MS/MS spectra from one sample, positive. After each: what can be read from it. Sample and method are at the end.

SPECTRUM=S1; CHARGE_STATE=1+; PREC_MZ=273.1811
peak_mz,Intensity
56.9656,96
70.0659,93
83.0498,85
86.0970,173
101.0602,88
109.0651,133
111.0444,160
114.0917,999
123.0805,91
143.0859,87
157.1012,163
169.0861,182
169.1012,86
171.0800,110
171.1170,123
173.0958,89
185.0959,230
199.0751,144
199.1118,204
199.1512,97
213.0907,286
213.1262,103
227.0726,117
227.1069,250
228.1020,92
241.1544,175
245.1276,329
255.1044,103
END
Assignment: C13H25N2O4+; most likely C13H24N2O4 as [M+H]+. No structure assigned. Retention time: 241 s.

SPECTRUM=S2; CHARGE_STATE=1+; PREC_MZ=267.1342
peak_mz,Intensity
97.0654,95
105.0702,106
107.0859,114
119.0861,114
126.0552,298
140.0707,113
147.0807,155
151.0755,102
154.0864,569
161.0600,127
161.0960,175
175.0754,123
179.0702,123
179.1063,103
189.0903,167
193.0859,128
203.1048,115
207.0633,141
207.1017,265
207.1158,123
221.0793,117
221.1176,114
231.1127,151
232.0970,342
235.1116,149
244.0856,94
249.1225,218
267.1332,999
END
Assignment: Neutral losses: H2O + NH3 to 232.0970, 2 H2O to 231.1127. Ranked ion formulas (unconfirmed): C13H19N2O4+ (score 0.91, explains 54%). If right, neutral C13H18N2O4, [M+H]+. If C13H19N2O4+: main product ions: 232.0970 C13H14NO3+, 231.1127 C13H15N2O2+, 207.1017 C12H15O3+, 193.0859 C11H13O3+, 179.1063 C11H15O2+, 179.0702 C10H11O3+, 175.0754 C11H11O2+, 161.0960 C11H13O+, 161.0600 C10H9O2+, 154.0864 C8H12NO2+, 151.0755 C9H11O2+, 147.0807 C10H11O+, 140.0707 C7H10NO2+, 126.0552 C6H8NO2+, 119.0861 C9H11+, 107.0859 C8H11+, 105.0702 C8H9+, 97.0654 C6H9O+. Retention time: 248 s.

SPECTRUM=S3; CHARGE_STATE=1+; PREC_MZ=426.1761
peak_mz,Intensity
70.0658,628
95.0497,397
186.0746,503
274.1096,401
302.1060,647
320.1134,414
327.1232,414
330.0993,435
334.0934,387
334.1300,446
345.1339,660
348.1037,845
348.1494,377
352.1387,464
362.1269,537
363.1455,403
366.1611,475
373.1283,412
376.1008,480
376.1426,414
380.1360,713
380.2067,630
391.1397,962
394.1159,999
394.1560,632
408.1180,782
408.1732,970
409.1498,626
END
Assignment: Best ion formula, uncertain: C20H28NO9+. Retention time: 258 s.

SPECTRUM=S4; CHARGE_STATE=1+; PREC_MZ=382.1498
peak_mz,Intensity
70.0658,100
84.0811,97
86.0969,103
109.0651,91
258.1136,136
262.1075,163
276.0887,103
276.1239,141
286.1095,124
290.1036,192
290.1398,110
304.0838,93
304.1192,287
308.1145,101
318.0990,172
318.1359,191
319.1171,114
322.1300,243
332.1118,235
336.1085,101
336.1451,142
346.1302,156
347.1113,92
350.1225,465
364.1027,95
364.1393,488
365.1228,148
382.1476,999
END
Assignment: Neutral losses: H2O to 364.1393, 2 H2O to 346.1302, CH2O2 to 336.1451, C2H4O2 to 322.1300. Fragments with one fitting formula: 109.0651 C7H9O+, 86.0969 C5H12N+, 84.0811 C5H10N+, 70.0658 C4H8N+. Possible markers: 86.0969 (leucine or isoleucine immonium), 84.0811 (lysine or pipecolate immonium), 70.0658 (proline immonium). Retention time: 260 s.

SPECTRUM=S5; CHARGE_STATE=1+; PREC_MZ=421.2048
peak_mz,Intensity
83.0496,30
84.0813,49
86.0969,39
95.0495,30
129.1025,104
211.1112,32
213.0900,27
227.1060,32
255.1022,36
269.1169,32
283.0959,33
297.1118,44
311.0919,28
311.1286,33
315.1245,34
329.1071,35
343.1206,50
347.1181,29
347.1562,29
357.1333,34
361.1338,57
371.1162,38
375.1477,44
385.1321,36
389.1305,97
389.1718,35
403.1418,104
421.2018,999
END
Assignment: Fragments with one fitting formula: 129.1025 C6H13N2O+, 95.0495 C6H7O+, 86.0969 C5H12N+, 84.0813 C5H10N+, 83.0496 C5H7O+. Possible markers: 86.0969 (leucine or isoleucine immonium), 84.0813 (lysine or pipecolate immonium). Retention time: 266 s.

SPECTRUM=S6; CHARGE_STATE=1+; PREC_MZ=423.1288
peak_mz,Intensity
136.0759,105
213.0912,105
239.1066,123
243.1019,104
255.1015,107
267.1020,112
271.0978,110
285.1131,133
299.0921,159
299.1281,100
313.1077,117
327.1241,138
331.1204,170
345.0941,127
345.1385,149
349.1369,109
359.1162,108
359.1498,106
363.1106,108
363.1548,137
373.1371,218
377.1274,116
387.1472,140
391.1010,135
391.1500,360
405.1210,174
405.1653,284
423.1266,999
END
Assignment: Fragments with one fitting formula: 136.0759 C8H10NO+. Possible markers: 136.0759 (tyrosine immonium). Retention time: 276 s.

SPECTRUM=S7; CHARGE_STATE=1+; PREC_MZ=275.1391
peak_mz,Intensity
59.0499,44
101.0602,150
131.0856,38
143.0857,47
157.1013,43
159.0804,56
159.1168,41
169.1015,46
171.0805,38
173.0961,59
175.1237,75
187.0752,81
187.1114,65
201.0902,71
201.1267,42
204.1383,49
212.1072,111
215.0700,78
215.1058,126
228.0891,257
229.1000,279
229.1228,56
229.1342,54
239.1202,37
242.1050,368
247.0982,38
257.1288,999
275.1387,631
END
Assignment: C15H19N2O3+; most likely C15H18N2O3 as [M+H]+. No structure assigned. Retention time: 288 s.
Fragment ions: m/z 59.0499 C3H7O+; m/z 101.0602 C5H9O2+ loss of C10H10N2O; m/z 143.0857 C11H11+ loss of C4H8N2O3; m/z 157.1013 C12H13+ loss of C3H6N2O3; m/z 159.0804 C11H11O+ loss of C4H8N2O2; m/z 159.1168 C12H15+ loss of C3H4N2O3; m/z 169.1015 C13H13+ loss of C2H6N2O3; m/z 173.0961 C12H13O+ loss of C3H6N2O2; m/z 175.1237 C11H15N2+ loss of C4H4O3; m/z 187.0752 C12H11O2+ loss of C3H8N2O; m/z 187.1114 C13H15O+ loss of C2H4N2O2; m/z 204.1383 C13H18NO+ loss of C2HNO2; m/z 212.1072 C14H14NO+ loss of CH5NO2; m/z 215.0700 C13H11O3+ loss of C2H8N2; m/z 228.0891 C13H12N2O2+•; m/z 229.1342 C14H17N2O+ loss of CH2O2; m/z 242.1050 C14H14N2O2+•; m/z 257.1288 C15H17N2O2+ loss of H2O; m/z 275.1387 C15H19N2O3+ (precursor)

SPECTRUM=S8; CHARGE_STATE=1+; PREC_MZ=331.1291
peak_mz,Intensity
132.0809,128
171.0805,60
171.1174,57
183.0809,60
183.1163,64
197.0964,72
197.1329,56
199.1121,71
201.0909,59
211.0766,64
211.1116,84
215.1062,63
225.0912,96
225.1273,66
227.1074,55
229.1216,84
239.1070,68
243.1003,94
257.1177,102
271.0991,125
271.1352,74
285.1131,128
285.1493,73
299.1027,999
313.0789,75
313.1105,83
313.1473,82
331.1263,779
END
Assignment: Reads as calcium adduct ion (CaC11H23N4O5+). Retention time: 289 s.

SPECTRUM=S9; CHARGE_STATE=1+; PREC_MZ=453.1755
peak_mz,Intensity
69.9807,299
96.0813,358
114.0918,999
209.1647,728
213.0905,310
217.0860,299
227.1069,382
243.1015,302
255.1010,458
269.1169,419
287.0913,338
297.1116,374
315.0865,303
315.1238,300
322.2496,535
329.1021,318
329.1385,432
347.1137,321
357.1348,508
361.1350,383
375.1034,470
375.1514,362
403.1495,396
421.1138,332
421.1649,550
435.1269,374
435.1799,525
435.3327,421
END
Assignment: Best ion formula, uncertain: C22H29O10+. This scan alone may not settle the call. Retention time: 300 s.

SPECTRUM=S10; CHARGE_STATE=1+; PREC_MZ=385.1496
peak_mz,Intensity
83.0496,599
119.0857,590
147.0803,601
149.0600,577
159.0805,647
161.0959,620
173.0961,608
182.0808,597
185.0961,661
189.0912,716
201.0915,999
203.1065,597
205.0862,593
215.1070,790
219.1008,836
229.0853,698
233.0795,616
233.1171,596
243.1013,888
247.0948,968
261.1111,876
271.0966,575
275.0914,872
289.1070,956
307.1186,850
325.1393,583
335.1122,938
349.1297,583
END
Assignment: Best ion formula, uncertain: C18H25O9+. Retention time: 305 s.
Fragment ions: m/z 83.0496 C5H7O+; m/z 119.0857 C9H11+; m/z 147.0803 C10H11O+; m/z 149.0600 C9H9O2+; m/z 159.0805 C11H11O+; m/z 161.0959 C11H13O+; m/z 173.0961 C12H13O+; m/z 185.0961 C13H13O+; m/z 189.0912 C12H13O2+ loss of C6H12O7; m/z 201.0915 C13H13O2+ loss of C5H12O7; m/z 203.1065 C13H15O2+ loss of C5H10O7; m/z 205.0862 C12H13O3+ loss of C6H12O6; m/z 215.1070 C14H15O2+ loss of C4H10O7; m/z 233.1171 C14H17O3+ loss of C4H8O6; m/z 271.0966 C16H15O4+ loss of C2H10O5; m/z 275.0914 C15H15O5+ loss of C3H10O4; m/z 289.1070 C16H17O5+ loss of C2H8O4; m/z 307.1186 C16H19O6+ loss of C2H6O3; m/z 349.1297 C18H21O7+ loss of 2 H2O

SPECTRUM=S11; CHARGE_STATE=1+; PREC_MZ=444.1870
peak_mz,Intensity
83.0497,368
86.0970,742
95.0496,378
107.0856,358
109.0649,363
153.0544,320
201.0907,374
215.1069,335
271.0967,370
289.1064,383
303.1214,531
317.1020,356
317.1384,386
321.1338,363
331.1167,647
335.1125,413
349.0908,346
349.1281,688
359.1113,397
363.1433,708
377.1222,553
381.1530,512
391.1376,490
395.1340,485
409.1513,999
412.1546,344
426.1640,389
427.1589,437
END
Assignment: Best ion formula, uncertain: C20H30NO10+. Retention time: 310 s.
Fragment ions: m/z 83.0497 C5H7O+; m/z 95.0496 C6H7O+; m/z 107.0856 C8H11+; m/z 109.0649 C7H9O+; m/z 153.0544 C8H9O3+; m/z 201.0907 C13H13O2+; m/z 215.1069 C14H15O2+; m/z 317.1020 C17H17O6+ loss of C3H13NO4; m/z 317.1384 C18H21O5+ loss of C2H9NO5; m/z 321.1338 C17H21O6+ loss of C3H9NO4; m/z 335.1125 C17H19O7+ loss of C3H11NO3; m/z 395.1340 C19H23O9+ loss of CH7NO; m/z 409.1513 C20H25O9+ loss of H2O + NH3

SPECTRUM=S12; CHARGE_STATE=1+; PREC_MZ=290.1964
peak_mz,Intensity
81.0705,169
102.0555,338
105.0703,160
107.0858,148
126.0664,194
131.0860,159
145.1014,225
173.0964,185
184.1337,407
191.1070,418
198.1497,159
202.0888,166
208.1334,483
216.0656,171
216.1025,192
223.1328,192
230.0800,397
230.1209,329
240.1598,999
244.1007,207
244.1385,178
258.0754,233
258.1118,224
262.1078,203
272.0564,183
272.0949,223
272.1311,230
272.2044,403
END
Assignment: Best ion formula, uncertain: C14H28NO5+. The call may need more than this one scan. Retention time: 315 s.
Fragment ions: m/z 81.0705 C6H9+; m/z 105.0703 C8H9+ loss of C6H19NO5; m/z 107.0858 C8H11+ loss of C6H17NO5; m/z 131.0860 C10H11+ loss of C4H17NO5; m/z 145.1014 C11H13+ loss of C3H15NO5; m/z 173.0964 C12H13O+ loss of C2H15NO4; m/z 184.1337 C10H18NO2+ loss of C4H10O3; m/z 191.1070 C12H15O2+ loss of C2H13NO3; m/z 198.1497 C11H20NO2+ loss of C3H8O3; m/z 208.1334 C12H18NO2+ loss of C2H10O3; m/z 223.1328 C13H19O3+ loss of CH9NO2; m/z 240.1598 C13H22NO3+ loss of CH6O2

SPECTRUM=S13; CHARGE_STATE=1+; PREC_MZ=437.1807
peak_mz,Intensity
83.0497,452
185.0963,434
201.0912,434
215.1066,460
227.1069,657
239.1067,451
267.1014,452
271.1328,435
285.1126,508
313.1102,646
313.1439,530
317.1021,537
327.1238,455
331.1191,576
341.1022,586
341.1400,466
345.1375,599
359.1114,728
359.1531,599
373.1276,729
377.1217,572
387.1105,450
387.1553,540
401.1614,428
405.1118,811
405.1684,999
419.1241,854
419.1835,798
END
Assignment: Best ion formula, uncertain: C22H29O9+. The call may need more than this one scan. Retention time: 315 s.
Fragment ions: m/z 83.0497 C5H7O+; m/z 185.0963 C13H13O+; m/z 201.0912 C13H13O2+; m/z 215.1066 C14H15O2+; m/z 227.1069 C15H15O2+; m/z 239.1067 C16H15O2+ loss of C6H14O7; m/z 271.1328 C17H19O3+ loss of C5H10O6; m/z 285.1126 C17H17O4+ loss of C5H12O5; m/z 313.1439 C19H21O4+ loss of C3H8O5; m/z 317.1021 C17H17O6+ loss of C5H12O3; m/z 327.1238 C19H19O5+ loss of C3H10O4; m/z 331.1191 C18H19O6+ loss of C4H10O3; m/z 341.1022 C19H17O6+ loss of C3H12O3; m/z 341.1400 C20H21O5+ loss of C2H8O4; m/z 401.1614 C22H25O7+ loss of 2 H2O

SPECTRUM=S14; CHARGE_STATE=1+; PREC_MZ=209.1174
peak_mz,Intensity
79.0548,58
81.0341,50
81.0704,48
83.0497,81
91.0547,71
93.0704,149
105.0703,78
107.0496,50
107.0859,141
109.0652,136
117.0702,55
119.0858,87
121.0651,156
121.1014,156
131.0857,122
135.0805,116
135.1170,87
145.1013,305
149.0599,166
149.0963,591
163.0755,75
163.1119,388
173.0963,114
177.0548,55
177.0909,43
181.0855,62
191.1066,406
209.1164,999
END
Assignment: Tentatively 12-hydroxyjasmonic acid, O=C(O)CC1CCC(=O)C1CC=CCCO or a related isomer (C12H18O4, [M+H-H2O]+). Retention time: 320 s.
Fragment ions: m/z 79.0548 C6H7+ loss of C6H10O3; m/z 81.0341 C5H5O+ loss of C7H12O2; m/z 81.0704 C6H9+ loss of C6H8O3; m/z 83.0497 C5H7O+ loss of C7H10O2; m/z 91.0547 C7H7+ loss of C5H10O3; m/z 93.0704 C7H9+ loss of C5H8O3; m/z 105.0703 C8H9+ loss of C4H8O3; m/z 107.0496 C7H7O+ loss of C5H10O2; m/z 107.0859 C8H11+ loss of C4H6O3; m/z 109.0652 C7H9O+ loss of C5H8O2; m/z 117.0702 C9H9+ loss of C3H8O3; m/z 119.0858 C9H11+ loss of C3H6O3; m/z 121.0651 C8H9O+ loss of C4H8O2; m/z 121.1014 C9H13+ loss of C3H4O3; m/z 131.0857 C10H11+ loss of C2H6O3; m/z 135.0805 C9H11O+ loss of C3H6O2; m/z 135.1170 C10H15+ loss of C2H2O3; m/z 145.1013 C11H13+ loss of CH2O2 + H2O; m/z 149.0599 C9H9O2+ loss of C3H8O; m/z 149.0963 C10H13O+ loss of C2H4O2; m/z 163.0755 C10H11O2+ loss of C2H6O; m/z 163.1119 C11H15O+ loss of CH2O2; m/z 173.0963 C12H13O+ loss of 2 H2O; m/z 177.0909 C11H13O2+ loss of CH4O; m/z 181.0855 C10H13O3+ loss of C2H4; m/z 191.1066 C12H15O2+ loss of H2O; m/z 209.1164 C12H17O3+ (precursor)
Possible structures for C12H18O4 [M+H-H2O]+ (probability): 0.22 12-hydroxyjasmonic acid, O=C(O)CC1CCC(=O)C1CC=CCCO; 0.06 4'-hydroxyjasmonic acid, CC(O)C=CCC1C(=O)CCC1CC(=O)O; 0.72 not listed

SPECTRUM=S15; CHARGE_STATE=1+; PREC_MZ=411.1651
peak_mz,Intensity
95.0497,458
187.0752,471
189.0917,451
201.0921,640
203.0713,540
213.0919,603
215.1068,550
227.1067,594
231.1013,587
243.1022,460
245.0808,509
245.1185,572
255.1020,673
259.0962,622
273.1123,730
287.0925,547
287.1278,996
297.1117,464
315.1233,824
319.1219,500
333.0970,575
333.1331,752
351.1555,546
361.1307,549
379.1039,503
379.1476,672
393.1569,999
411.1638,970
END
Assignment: C20H27O9+; most likely C20H26O9 as [M+H]+. No structure assigned. Retention time: 323 s.
Fragment ions: m/z 95.0497 C6H7O+; m/z 187.0752 C12H11O2+; m/z 189.0917 C12H13O2+; m/z 201.0921 C13H13O2+; m/z 203.0713 C12H11O3+; m/z 213.0919 C14H13O2+ loss of C6H14O7; m/z 215.1068 C14H15O2+ loss of C6H12O7; m/z 227.1067 C15H15O2+ loss of C5H12O7; m/z 231.1013 C14H15O3+ loss of C6H12O6; m/z 243.1022 C15H15O3+ loss of C5H12O6; m/z 245.0808 C14H13O4+ loss of C6H14O5; m/z 245.1185 C15H17O3+ loss of C5H10O6; m/z 273.1123 C16H17O4+ loss of C4H10O5; m/z 287.1278 C17H19O4+ loss of C3H8O5; m/z 315.1233 C18H19O5+ loss of C2H8O4; m/z 333.0970 C17H17O7+ loss of C3H10O2; m/z 411.1638 C20H27O9+ (precursor)
Possible structures for C20H26O9 [M+H]+ (probability): 0.07 COC(=O)C(C)C1OC(=O)C=C2C1C(O)C1OC(=O)C3(C)CC(O)C(O)C2(C)C13 (in silico); 0.03 COC(=O)C(C)C1OC(=O)CC2C1C(O)C1OC(=O)C3(C)C(O)C4OC4C2(C)C13 (in silico); 0.90 not listed

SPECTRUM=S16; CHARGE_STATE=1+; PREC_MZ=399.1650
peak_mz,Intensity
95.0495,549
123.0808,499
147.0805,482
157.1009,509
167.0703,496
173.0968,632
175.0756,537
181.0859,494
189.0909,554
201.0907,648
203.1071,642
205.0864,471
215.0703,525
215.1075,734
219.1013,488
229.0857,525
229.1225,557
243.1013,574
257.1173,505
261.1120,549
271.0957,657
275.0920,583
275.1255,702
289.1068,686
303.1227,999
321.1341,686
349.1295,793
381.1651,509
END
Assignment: Best ion formula, uncertain: C19H27O9+. Retention time: 338 s.
Fragment ions: m/z 95.0495 C6H7O+; m/z 123.0808 C8H11O+; m/z 147.0805 C10H11O+; m/z 157.1009 C12H13+; m/z 167.0703 C9H11O3+; m/z 173.0968 C12H13O+; m/z 175.0756 C11H11O2+; m/z 181.0859 C10H13O3+; m/z 189.0909 C12H13O2+; m/z 201.0907 C13H13O2+ loss of C6H14O7; m/z 203.1071 C13H15O2+ loss of C6H12O7; m/z 205.0864 C12H13O3+ loss of C7H14O6; m/z 215.0703 C13H11O3+ loss of C6H16O6; m/z 215.1075 C14H15O2+ loss of C5H12O7; m/z 219.1013 C13H15O3+ loss of C6H12O6; m/z 229.1225 C15H17O2+ loss of C4H10O7; m/z 257.1173 C16H17O3+ loss of C3H10O6; m/z 261.1120 C15H17O4+ loss of C4H10O5; m/z 303.1227 C17H19O5+ loss of C2H8O4; m/z 321.1341 C17H21O6+ loss of C2H6O3; m/z 349.1295 C18H21O7+ loss of CH6O2

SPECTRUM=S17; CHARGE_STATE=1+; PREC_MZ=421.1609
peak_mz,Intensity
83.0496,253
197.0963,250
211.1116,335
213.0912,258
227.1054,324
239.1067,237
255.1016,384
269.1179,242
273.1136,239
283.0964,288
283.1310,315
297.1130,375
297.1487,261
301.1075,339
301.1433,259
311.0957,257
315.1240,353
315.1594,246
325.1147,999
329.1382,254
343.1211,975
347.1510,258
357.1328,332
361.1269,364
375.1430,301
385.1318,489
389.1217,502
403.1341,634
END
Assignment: Fragments with one fitting formula: 83.0496 C5H7O+. Retention time: 354 s.

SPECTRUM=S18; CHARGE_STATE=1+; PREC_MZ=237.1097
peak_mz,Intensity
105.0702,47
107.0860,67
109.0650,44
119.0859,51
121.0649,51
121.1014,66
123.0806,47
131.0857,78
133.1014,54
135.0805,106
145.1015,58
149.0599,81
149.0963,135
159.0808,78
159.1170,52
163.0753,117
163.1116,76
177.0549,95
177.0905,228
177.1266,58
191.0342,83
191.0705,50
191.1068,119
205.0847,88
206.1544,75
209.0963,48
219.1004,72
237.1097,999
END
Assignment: The ion is C11H18NaO4+. This ion alone may not settle the call. Retention time: 355 s.
Fragment ions: m/z 105.0702 C8H9+ loss of C3H9NaO4; m/z 107.0860 C8H11+ loss of C3H7NaO4; m/z 109.0650 C7H9O+ loss of C4H9NaO3; m/z 119.0859 C9H11+ loss of C2H7NaO4; m/z 121.0649 C8H9O+ loss of C3H9NaO3; m/z 121.1014 C9H13+ loss of C2H5NaO4; m/z 123.0806 C8H11O+ loss of C3H7NaO3; m/z 131.0857 C10H11+ loss of CH7NaO4; m/z 133.1014 C10H13+ loss of CH5NaO4; m/z 135.0805 C9H11O+ loss of C2H7NaO3; m/z 145.1015 C11H13+ loss of H5NaO4; m/z 149.0599 C9H9O2+ loss of C2H9NaO2; m/z 149.0963 C10H13O+ loss of CH5NaO3; m/z 159.0808 C11H11O+ loss of H7NaO3; m/z 163.0753 C10H11O2+ loss of CH7NaO2; m/z 163.1116 C11H15O+ loss of H3NaO3; m/z 205.0847 C10H14NaO3+ loss of CH4O; m/z 219.1004 C11H16NaO3+ loss of H2O; m/z 237.1097 C11H18NaO4+ (precursor)

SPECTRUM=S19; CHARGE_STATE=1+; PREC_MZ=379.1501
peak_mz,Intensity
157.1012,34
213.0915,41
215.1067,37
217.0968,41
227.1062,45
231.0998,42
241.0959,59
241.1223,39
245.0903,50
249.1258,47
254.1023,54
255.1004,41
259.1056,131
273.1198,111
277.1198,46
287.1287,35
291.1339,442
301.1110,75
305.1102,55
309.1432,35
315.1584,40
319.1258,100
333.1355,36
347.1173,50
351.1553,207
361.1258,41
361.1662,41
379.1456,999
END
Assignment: Neutral losses: CO to 351.1553. Retention time: 358 s.

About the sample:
Source given for the study: dissolved organic matter
Mass spectrometer: Q Exactive Plus
Preparation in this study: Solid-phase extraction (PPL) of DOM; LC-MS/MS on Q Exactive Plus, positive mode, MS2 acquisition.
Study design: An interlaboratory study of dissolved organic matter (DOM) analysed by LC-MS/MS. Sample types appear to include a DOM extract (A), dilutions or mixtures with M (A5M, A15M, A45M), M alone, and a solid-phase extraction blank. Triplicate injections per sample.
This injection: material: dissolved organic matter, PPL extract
Dataset: NIOZ data for DOM interlaboratory study
Keywords: NIOZ DOM interlaboratory study data
Repository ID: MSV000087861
